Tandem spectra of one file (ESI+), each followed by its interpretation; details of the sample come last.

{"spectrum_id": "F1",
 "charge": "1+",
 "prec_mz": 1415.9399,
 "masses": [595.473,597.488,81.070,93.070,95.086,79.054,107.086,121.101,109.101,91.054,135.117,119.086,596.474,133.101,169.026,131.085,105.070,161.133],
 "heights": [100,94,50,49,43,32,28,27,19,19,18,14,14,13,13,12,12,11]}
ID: Small ions: 161.133 C12H17+, 135.117 C10H15+, 133.101 C10H13+, 131.085 C10H11+, 119.086 C9H11+, 109.101 C8H13+, 107.086 C8H11+, 105.070 C8H9+, 95.086 C7H11+, 93.070 C7H9+, 91.054 C7H7+, 81.070 C6H9+, 79.054 C6H7+. It comes off at 7.7 min.

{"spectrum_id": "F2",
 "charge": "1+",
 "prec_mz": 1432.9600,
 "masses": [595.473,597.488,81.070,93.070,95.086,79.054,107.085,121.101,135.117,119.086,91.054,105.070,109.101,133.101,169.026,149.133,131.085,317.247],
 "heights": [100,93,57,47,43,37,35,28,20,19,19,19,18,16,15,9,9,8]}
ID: Small ions: 149.133 C11H17+, 135.117 C10H15+, 133.101 C10H13+, 131.085 C10H11+, 119.086 C9H11+, 109.101 C8H13+, 107.085 C8H11+, 105.070 C8H9+, 95.086 C7H11+, 93.070 C7H9+, 91.054 C7H7+, 81.070 C6H9+, 79.054 C6H7+. It comes off at 7.7 min.

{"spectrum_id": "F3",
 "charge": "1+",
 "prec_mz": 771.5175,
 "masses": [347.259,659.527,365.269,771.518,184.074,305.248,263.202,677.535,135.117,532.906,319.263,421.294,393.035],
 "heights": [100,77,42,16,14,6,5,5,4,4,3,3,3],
 "assignment": ["C22H35O3+","","C22H37O4+","C40H77NaO10P+ (precursor)","C9H12O4+•","C20H33O2+","C17H27O2+","C39H74NaO7+ (loss of CH3O3P)","C10H15+","","","",""]}
ID: Tentative composition C40H77NaO10P+. Estimated probability 0.61. It comes off at 7.7 min.

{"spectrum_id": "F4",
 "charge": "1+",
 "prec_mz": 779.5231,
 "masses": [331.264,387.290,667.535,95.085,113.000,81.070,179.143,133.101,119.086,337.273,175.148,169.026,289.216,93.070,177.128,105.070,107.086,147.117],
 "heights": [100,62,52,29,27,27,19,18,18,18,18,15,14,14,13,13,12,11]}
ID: Small ions: 147.117 C11H15+, 133.101 C10H13+, 119.086 C9H11+, 107.086 C8H11+, 105.070 C8H9+, 95.085 C7H11+, 93.070 C7H9+, 81.070 C6H9+. It comes off at 7.7 min.

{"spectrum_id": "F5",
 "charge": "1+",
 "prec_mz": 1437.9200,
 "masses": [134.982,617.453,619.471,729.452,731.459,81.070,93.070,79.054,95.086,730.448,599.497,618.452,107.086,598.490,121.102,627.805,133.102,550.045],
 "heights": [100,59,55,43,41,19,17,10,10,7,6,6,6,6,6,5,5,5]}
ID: Small ions: 133.102 C10H13+, 107.086 C8H11+, 95.086 C7H11+, 93.070 C7H9+, 81.070 C6H9+, 79.054 C6H7+. It comes off at 7.7 min.

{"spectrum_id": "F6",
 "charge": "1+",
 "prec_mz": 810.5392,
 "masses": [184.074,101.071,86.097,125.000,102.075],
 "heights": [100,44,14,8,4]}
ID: Small ions: 101.071 C4H9N2O+, 86.097 C5H12N+. It comes off at 7.7 min.

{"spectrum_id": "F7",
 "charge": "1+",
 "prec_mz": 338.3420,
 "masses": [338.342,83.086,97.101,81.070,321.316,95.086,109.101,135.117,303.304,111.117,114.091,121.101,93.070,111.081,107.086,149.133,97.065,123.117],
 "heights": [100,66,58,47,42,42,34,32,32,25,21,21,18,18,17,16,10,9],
 "assignment": ["C22H44NO+ (precursor)","C6H11+","C7H13+","C6H9+","C22H41O+ (loss of NH3)","C7H11+","C8H13+","C10H15+","C22H39+ (loss of H2O + NH3)","C8H15+","C6H12NO+","","C7H9+","C7H11O+","C8H11+","C11H17+","C6H9O+","C9H15+"]}
ID: C22H44NO+; most likely C22H43NO as [M+H]+. No structure assigned. Likely class: Fatty Acyls. Estimated probability 0.97. It comes off at 7.7 min.

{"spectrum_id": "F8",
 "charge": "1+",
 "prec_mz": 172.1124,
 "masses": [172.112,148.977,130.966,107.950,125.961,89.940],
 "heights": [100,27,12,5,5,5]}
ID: Likely inorganic or metal-containing ion. Estimated probability 0.80. It comes off at 7.9 min.

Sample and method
Source: Cucumis melo
MS platform: Q Exactive
Preparation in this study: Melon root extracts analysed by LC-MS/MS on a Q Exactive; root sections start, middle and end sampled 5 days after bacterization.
Time: 5 days
Treatment: uninoculated control
Material: root, start section
Title: bacterized roots
